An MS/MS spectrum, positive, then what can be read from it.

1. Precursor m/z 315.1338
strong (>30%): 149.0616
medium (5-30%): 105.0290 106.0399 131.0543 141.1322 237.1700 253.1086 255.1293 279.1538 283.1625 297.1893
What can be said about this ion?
Ion formula probably C17H19N2O4+. Much of the strong signal is not assigned to this ion. Retention time: 56 s.

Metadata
MS platform: maXis
Run type: blank
Project: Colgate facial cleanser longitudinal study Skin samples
Tags: Facial cleanser, skin, temporal
Repository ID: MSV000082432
